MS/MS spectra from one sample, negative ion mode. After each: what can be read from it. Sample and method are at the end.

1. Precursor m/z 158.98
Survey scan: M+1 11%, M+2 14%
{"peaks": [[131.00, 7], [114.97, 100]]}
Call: Likely inorganic or metal-containing ion. This scan alone may not settle the call. Confidence 0.78. Eluted at 4.9 min. Energy setting: 35.

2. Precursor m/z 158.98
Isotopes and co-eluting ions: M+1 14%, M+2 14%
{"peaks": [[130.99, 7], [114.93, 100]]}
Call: Likely inorganic or metal-containing ion. This scan alone may not settle the call. Confidence 0.78. Eluted at 5.0 min. Energy setting: 35.

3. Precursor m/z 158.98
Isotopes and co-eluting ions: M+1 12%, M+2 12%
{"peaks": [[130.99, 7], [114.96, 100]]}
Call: Likely inorganic or metal-containing ion. This scan alone may not settle the call. Confidence 0.78. Eluted at 4.9 min. Energy setting: 35.

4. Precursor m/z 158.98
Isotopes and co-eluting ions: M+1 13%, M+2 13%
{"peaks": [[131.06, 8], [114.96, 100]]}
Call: Likely inorganic or metal-containing ion. This scan alone may not settle the call. Confidence 0.78. Eluted at 5.0 min. Energy setting: 35.

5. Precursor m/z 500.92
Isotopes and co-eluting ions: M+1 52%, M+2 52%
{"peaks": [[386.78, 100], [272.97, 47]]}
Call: Likely inorganic or metal-containing ion. This scan alone may not settle the call. Confidence 0.78. Eluted at 4.9 min. Energy setting: 35.

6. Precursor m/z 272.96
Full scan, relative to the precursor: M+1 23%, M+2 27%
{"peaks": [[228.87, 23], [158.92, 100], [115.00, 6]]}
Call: Likely inorganic or metal-containing ion. Confidence 0.65. Eluted at 5.0 min. Energy setting: 35.

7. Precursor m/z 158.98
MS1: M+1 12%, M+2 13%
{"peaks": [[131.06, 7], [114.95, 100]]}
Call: Likely inorganic or metal-containing ion. This scan alone may not settle the call. Confidence 0.78. Eluted at 4.9 min. Energy setting: 35.

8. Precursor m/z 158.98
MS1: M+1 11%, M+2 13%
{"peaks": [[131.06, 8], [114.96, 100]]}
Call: Likely inorganic or metal-containing ion. This scan alone may not settle the call. Confidence 0.78. Eluted at 5.0 min. Energy setting: 35.

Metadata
Listed for the study as a whole: Jatropha curcas, blank sample
Instrument: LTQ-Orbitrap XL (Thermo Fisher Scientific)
Sample metadata: isolate: KDRI2022_SE15_JC0002; organism: Jatropha curcas; dev stage: stage 2; tissue: fruit
Study: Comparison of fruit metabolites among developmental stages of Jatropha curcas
